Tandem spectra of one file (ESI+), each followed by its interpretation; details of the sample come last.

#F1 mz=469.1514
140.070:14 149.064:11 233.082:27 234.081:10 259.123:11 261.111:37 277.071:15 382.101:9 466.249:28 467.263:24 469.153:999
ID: Tentative composition C23H26NaO9+. A better scan would help confirm this. Retention time: 5.1 min.

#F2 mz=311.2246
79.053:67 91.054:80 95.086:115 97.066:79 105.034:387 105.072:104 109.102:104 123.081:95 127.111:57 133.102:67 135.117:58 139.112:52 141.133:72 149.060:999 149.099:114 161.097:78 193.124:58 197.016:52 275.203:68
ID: Tentative composition C18H31O4+. Estimated probability 0.82. Retention time: 5.1 min.
Peak formulas, by exact mass: 275.203 C18H27O2+ loss of 2 H2O; 193.124 C12H17O2+; 161.097 C11H13O+; 149.060 C9H9O2+; 139.112 C9H15O+; 135.117 C10H15+; 133.102 C10H13+; 127.111 C8H15O+; 123.081 C8H11O+; 109.102 C8H13+; 105.072 C8H9+; 105.034 C7H5O+; 97.066 C6H9O+; 95.086 C7H11+; 91.054 C7H7+; 79.053 C6H7+

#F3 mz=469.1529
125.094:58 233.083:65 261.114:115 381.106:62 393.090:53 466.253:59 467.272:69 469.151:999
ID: Composition C23H26NaO9+; not identified further. This ion alone may not settle the call. Retention time: 5.2 min.

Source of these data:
Source: Homo sapiens
Acquired on: maXis
Preparation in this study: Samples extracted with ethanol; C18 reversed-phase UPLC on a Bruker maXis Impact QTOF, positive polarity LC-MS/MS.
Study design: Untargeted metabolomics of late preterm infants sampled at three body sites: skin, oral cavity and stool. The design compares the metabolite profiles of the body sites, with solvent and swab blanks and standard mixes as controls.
Method: C18 RP-UPLC maXis Impact positive mode
Clinical group: healthy late preterm infant
Material: skin swab
